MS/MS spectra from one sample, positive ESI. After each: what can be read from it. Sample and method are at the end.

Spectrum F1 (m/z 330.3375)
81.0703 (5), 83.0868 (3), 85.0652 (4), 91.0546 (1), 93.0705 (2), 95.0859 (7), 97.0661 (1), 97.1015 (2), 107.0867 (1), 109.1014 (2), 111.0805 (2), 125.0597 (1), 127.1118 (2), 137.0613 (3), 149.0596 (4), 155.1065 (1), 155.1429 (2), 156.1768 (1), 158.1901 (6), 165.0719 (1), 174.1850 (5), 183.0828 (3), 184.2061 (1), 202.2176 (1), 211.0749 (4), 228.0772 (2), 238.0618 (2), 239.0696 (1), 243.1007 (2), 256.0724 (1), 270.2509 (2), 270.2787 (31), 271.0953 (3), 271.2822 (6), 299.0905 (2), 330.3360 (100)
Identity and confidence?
Tentative composition C20H44NO2+. tR 220 s.
Assigned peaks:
  81.0703: C6H9+
  85.0652: C5H9O+
  93.0705: C7H9+
  95.0859: C7H11+
  97.1015: C7H13+
  109.1014: C8H13+
  111.0805: C7H11O+
  127.1118: C8H15O+
  155.1429: C10H19O+
  158.1901: C10H24N+
  174.1850: C10H24NO+
  184.2061: C12H26N+
  270.2787: C17H36NO+ (loss of C3H8O)
  330.3360: C20H44NO2+ precursor

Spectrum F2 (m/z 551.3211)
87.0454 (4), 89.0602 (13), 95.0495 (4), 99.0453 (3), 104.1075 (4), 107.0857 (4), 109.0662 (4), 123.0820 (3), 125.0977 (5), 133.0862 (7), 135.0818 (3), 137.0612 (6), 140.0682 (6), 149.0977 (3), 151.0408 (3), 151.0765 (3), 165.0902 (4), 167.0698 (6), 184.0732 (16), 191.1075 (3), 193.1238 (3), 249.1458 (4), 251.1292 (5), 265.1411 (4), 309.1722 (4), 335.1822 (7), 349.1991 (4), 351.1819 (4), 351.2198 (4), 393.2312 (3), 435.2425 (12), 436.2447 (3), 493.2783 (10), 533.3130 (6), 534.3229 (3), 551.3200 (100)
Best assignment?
Small ions: 133.0862 C6H13O3+, 107.0857 C8H11+, 104.1075 C5H14NO+, 95.0495 C6H7O+, 89.0602 C4H9O2+. Often a marker: 133.0862 (polyethylene glycol unit), 104.1075 (choline), 89.0602 (polyethylene glycol unit); isomers are possible. tR 221 s.

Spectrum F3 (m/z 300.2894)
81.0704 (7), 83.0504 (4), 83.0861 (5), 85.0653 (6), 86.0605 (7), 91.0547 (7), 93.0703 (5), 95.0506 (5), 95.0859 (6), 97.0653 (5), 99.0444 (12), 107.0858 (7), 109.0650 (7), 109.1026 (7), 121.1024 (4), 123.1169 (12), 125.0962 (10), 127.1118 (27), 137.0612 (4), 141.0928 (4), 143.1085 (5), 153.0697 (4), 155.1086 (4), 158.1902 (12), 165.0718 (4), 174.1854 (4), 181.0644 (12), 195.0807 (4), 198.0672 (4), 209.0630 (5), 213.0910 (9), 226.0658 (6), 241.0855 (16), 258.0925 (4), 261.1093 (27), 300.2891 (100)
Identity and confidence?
Tentative composition C18H38NO2+. tR 221 s.

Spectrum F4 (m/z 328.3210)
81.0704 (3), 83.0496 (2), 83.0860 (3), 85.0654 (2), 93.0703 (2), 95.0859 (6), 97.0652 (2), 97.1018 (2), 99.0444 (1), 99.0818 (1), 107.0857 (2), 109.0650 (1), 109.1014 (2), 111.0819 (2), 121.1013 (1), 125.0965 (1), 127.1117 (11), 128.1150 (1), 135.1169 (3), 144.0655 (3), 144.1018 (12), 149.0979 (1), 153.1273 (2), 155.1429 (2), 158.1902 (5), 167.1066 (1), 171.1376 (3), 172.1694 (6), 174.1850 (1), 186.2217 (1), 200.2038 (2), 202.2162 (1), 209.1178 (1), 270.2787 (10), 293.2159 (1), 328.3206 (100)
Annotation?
Tentative composition C20H42NO2+. This scan alone may not settle the call. tR 222 s.
Assigned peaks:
  81.0704: C6H9+
  83.0496: C5H7O+
  83.0860: C6H11+
  85.0654: C5H9O+
  93.0703: C7H9+
  95.0859: C7H11+
  97.0652: C6H9O+
  97.1018: C7H13+
  99.0444: C5H7O2+
  107.0857: C8H11+
  109.0650: C7H9O+
  109.1014: C8H13+
  121.1013: C9H13+
  125.0965: C8H13O+
  127.1117: C8H15O+
  135.1169: C10H15+
  153.1273: C10H17O+
  155.1429: C10H19O+
  158.1902: C10H24N+
  171.1376: C10H19O2+
  172.1694: C10H22NO+
  174.1850: C10H24NO+
  186.2217: C12H28N+
  202.2162: C12H28NO+
  270.2787: C17H36NO+ (loss of C3H6O)
  328.3206: C20H42NO2+ precursor

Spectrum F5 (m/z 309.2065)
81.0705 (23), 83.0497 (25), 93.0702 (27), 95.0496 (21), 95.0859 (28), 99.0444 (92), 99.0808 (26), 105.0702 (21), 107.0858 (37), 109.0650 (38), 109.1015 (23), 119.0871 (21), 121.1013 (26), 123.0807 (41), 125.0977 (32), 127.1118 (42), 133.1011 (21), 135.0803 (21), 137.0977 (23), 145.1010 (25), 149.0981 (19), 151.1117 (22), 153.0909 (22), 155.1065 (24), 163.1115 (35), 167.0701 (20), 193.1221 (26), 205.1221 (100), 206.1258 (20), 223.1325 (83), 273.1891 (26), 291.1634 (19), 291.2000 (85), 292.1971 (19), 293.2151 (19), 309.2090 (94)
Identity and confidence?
Small ions: 163.1115 C11H15O+, 155.1065 C9H15O2+, 151.1117 C10H15O+, 145.1010 C11H13+, 135.0803 C9H11O+, 133.1011 C10H13+, 127.1118 C8H15O+, 123.0807 C8H11O+, 121.1013 C9H13+, 109.1015 C8H13+, 109.0650 C7H9O+, 107.0858 C8H11+, 105.0702 C8H9+, 99.0808 C6H11O+, 99.0444 C5H7O2+, 95.0859 C7H11+, 95.0496 C6H7O+, 93.0702 C7H9+, 83.0497 C5H7O+, 81.0705 C6H9+. tR 222 s.

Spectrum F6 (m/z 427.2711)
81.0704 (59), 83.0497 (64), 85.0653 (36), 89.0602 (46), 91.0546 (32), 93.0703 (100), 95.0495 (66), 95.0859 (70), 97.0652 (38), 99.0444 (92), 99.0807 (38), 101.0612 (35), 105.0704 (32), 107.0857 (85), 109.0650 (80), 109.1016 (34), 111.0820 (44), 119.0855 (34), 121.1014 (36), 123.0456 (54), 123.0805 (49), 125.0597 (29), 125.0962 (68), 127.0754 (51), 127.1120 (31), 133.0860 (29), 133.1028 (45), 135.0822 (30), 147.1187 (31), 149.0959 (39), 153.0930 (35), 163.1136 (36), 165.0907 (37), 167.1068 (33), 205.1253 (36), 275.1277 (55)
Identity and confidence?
Small ions: 149.0959 C10H13O+, 133.0860 C6H13O3+, 127.1120 C8H15O+, 127.0754 C7H11O2+, 125.0962 C8H13O+, 125.0597 C7H9O2+, 123.0805 C8H11O+, 121.1014 C9H13+, 119.0855 C9H11+, 109.1016 C8H13+, 109.0650 C7H9O+, 107.0857 C8H11+, 105.0704 C8H9+, 99.0807 C6H11O+, 99.0444 C5H7O2+, 97.0652 C6H9O+, 95.0859 C7H11+, 95.0495 C6H7O+, 93.0703 C7H9+, 91.0546 C7H7+, 89.0602 C4H9O2+, 85.0653 C5H9O+, 83.0497 C5H7O+, 81.0704 C6H9+. Often a marker: 133.0860 (polyethylene glycol unit), 91.0546 (benzyl or tropylium), 89.0602 (polyethylene glycol unit); isomers are possible. tR 224 s.

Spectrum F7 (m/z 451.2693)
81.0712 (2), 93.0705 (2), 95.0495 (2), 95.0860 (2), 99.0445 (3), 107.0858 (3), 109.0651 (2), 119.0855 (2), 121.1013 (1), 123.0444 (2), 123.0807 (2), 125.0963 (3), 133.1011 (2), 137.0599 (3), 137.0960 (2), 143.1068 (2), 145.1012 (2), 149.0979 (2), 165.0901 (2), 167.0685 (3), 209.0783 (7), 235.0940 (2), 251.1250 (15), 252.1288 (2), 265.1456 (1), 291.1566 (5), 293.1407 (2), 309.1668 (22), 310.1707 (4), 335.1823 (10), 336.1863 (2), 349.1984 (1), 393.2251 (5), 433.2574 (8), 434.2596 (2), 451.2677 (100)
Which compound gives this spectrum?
Small ions: 145.1012 C11H13+, 143.1068 C8H15O2+, 137.0960 C9H13O+, 133.1011 C10H13+, 125.0963 C8H13O+, 123.0807 C8H11O+, 123.0444 C7H7O2+, 121.1013 C9H13+, 119.0855 C9H11+, 109.0651 C7H9O+, 107.0858 C8H11+, 99.0445 C5H7O2+, 95.0860 C7H11+, 95.0495 C6H7O+, 93.0705 C7H9+. tR 225 s.

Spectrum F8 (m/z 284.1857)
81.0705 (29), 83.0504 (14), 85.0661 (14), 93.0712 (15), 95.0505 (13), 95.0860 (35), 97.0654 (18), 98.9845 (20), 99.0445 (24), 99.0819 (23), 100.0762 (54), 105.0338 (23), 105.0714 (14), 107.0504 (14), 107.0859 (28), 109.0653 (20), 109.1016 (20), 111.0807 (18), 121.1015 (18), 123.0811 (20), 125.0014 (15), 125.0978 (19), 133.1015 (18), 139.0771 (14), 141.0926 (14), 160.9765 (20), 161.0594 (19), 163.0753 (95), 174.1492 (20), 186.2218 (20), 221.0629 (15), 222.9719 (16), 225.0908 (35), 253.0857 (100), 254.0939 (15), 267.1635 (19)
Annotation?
Ion formula C15H26NO4+; adduct and structure open. This scan alone may not settle the call. tR 225 s.

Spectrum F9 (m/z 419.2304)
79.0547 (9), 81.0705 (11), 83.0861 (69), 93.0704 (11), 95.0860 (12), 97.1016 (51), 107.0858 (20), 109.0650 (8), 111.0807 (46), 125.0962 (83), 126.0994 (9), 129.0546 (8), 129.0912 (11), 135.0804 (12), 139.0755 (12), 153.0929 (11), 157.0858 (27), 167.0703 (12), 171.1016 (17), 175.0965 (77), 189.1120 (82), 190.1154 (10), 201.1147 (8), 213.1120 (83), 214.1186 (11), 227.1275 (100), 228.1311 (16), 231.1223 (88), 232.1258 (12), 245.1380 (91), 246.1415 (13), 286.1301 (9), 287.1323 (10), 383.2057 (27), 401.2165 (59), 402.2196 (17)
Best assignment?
Small ions: 171.1016 C9H15O3+, 157.0858 C8H13O3+, 135.0804 C9H11O+, 129.0912 C7H13O2+, 129.0546 C6H9O3+, 125.0962 C8H13O+, 111.0807 C7H11O+, 109.0650 C7H9O+, 107.0858 C8H11+, 97.1016 C7H13+, 95.0860 C7H11+, 93.0704 C7H9+, 83.0861 C6H11+, 81.0705 C6H9+, 79.0547 C6H7+. tR 225 s.

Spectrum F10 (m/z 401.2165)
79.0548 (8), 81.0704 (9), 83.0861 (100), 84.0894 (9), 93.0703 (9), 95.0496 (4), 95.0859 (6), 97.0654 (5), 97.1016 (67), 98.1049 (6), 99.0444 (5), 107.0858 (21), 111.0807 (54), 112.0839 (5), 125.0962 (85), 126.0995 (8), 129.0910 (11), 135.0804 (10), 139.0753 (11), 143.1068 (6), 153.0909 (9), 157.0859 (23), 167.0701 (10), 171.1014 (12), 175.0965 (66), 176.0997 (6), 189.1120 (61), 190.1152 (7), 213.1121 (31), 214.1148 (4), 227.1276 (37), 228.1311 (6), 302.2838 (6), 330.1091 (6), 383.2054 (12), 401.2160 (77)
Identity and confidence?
Tentative composition C20H33O8+. tR 226 s.
Assigned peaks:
  79.0548: C6H7+
  81.0704: C6H9+
  83.0861: C6H11+
  93.0703: C7H9+
  95.0496: C6H7O+
  95.0859: C7H11+
  97.0654: C6H9O+
  97.1016: C7H13+
  99.0444: C5H7O2+
  107.0858: C8H11+
  111.0807: C7H11O+
  125.0962: C8H13O+
  129.0910: C7H13O2+
  135.0804: C9H11O+
  139.0753: C8H11O2+
  143.1068: C8H15O2+
  153.0909: C9H13O2+
  157.0859: C8H13O3+
  167.0701: C9H11O3+
  171.1014: C9H15O3+
  175.0965: C8H15O4+
  189.1120: C9H17O4+
  213.1121: C11H17O4+
  227.1276: C12H19O4+
  383.2054: C20H31O7+ (loss of H2O)
  401.2160: C20H33O8+ precursor

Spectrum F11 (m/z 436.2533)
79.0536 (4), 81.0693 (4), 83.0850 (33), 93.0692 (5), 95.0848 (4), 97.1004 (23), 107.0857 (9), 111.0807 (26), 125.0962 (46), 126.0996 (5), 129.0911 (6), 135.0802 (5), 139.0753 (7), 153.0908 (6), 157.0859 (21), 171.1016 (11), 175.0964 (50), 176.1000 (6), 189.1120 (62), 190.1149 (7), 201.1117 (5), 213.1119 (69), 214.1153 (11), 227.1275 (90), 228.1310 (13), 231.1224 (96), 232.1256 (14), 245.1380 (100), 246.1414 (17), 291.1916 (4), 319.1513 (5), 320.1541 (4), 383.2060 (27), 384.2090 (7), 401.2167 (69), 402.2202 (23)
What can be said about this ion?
Tentative composition C20H38NO9+. tR 226 s.
Assigned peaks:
  81.0693: C6H9+
  83.0850: C6H11+
  93.0692: C7H9+
  95.0848: C7H11+
  97.1004: C7H13+
  107.0857: C8H11+
  111.0807: C7H11O+
  125.0962: C8H13O+
  129.0911: C7H13O2+
  135.0802: C9H11O+
  139.0753: C8H11O2+
  153.0908: C9H13O2+
  157.0859: C8H13O3+
  171.1016: C9H15O3+
  175.0964: C8H15O4+
  189.1120: C9H17O4+
  201.1117: C10H17O4+
  213.1119: C11H17O4+
  227.1275: C12H19O4+
  231.1224: C11H19O5+
  245.1380: C12H21O5+
  383.2060: C20H31O7+ (loss of 2 H2O + NH3)
  401.2167: C20H33O8+ (loss of H2O + NH3)

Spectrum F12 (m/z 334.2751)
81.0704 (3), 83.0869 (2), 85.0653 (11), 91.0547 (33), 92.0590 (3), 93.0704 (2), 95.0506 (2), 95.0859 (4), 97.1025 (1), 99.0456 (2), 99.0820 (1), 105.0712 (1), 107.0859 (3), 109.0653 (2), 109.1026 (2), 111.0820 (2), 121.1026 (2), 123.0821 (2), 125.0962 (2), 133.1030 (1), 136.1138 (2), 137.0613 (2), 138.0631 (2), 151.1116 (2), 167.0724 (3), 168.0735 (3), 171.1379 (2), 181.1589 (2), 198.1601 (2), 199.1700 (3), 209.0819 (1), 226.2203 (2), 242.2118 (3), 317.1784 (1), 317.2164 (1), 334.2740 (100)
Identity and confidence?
Likely formula C21H36NO2 ([M]+, ion C21H36NO2+). tR 227 s.
Assigned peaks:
  81.0704: C6H9+
  85.0653: C5H9O+
  91.0547: C7H7+
  93.0704: C7H9+
  95.0859: C7H11+
  107.0859: C8H11+
  109.0653: C7H9O+
  125.0962: C8H13O+
  151.1116: C10H15O+
  171.1379: C10H19O2+
  181.1589: C12H21O+
  199.1700: C12H23O2+
  242.2118: C14H28NO2+ (loss of C7H8)
  334.2740: C21H36NO2+ precursor

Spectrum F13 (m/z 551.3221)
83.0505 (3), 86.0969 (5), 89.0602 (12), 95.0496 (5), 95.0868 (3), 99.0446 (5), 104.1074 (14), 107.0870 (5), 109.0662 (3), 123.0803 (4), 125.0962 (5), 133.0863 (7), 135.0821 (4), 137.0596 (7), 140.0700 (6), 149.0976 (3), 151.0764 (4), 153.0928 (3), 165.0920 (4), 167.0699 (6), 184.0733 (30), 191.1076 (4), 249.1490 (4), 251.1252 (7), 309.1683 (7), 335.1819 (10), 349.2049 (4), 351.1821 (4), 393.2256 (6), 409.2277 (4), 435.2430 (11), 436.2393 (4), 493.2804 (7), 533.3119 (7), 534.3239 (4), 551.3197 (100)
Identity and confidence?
Losses from the precursor: H2O to 533.3119. Small ions: 133.0863 C6H13O3+, 125.0962 C8H13O+, 123.0803 C8H11O+, 104.1074 C5H14NO+, 99.0446 C5H7O2+, 95.0496 C6H7O+, 89.0602 C4H9O2+, 86.0969 C5H12N+. Often a marker: 133.0863 (polyethylene glycol unit), 104.1074 (choline), 89.0602 (polyethylene glycol unit); isomers are possible. tR 227 s.

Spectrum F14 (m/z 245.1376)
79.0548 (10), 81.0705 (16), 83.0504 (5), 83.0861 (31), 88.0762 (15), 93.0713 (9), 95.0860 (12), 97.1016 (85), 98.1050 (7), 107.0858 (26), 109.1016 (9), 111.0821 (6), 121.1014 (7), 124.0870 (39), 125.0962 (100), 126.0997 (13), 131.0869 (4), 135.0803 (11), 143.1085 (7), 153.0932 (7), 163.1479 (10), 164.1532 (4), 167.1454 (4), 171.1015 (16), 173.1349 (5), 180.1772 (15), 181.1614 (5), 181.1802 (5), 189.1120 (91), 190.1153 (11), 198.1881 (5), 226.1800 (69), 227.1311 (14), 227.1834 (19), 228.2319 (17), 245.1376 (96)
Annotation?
Tentative composition C12H21O5+. tR 228 s.
Assigned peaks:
  79.0548: C6H7+
  81.0705: C6H9+
  83.0861: C6H11+
  95.0860: C7H11+
  97.1016: C7H13+
  107.0858: C8H11+
  109.1016: C8H13+
  121.1014: C9H13+
  125.0962: C8H13O+
  135.0803: C9H11O+
  171.1015: C9H15O3+ (loss of C3H6O2)
  189.1120: C9H17O4+ (loss of C3H4O)
  245.1376: C12H21O5+ precursor

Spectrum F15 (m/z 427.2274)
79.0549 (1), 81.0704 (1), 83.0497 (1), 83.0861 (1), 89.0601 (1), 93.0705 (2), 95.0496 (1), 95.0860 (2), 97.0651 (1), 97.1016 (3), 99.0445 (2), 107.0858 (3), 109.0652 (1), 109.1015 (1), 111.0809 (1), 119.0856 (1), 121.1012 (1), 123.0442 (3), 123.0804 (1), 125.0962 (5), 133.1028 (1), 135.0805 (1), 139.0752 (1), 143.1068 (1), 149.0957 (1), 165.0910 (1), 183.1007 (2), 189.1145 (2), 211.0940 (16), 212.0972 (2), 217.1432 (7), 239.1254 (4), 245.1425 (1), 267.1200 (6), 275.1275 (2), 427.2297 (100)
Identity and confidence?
Small ions: 143.1068 C8H15O2+, 135.0805 C9H11O+, 125.0962 C8H13O+, 123.0804 C8H11O+, 123.0442 C7H7O2+, 121.1012 C9H13+, 119.0856 C9H11+, 111.0809 C7H11O+, 109.1015 C8H13+, 109.0652 C7H9O+, 107.0858 C8H11+, 99.0445 C5H7O2+, 97.1016 C7H13+, 97.0651 C6H9O+, 95.0860 C7H11+, 95.0496 C6H7O+, 93.0705 C7H9+, 89.0601 C4H9O2+, 83.0861 C6H11+, 83.0497 C5H7O+, 81.0704 C6H9+, 79.0549 C6H7+. tR 229 s.

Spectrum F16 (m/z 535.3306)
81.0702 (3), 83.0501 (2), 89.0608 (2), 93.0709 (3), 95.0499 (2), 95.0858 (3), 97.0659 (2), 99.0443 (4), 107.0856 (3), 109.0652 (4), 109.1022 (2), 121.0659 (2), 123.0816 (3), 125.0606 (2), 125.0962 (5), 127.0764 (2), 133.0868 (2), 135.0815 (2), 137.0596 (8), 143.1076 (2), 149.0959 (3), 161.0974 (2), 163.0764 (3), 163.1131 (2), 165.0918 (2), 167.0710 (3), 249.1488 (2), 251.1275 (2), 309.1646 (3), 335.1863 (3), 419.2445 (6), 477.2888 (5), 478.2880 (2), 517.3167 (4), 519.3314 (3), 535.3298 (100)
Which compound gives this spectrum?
Small ions: 167.0710 C9H11O3+, 149.0959 C10H13O+, 125.0962 C8H13O+, 109.0652 C7H9O+, 107.0856 C8H11+, 99.0443 C5H7O2+, 95.0858 C7H11+, 81.0702 C6H9+. tR 229 s.

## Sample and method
Source given for the study: drinking fountain
Instrument: Q Exactive
Preparation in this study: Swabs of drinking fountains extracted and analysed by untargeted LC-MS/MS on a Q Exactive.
Material: drinking fountain swab
Setting: public drinking fountain
Title: Wide MS Course Human Habitat Group 5
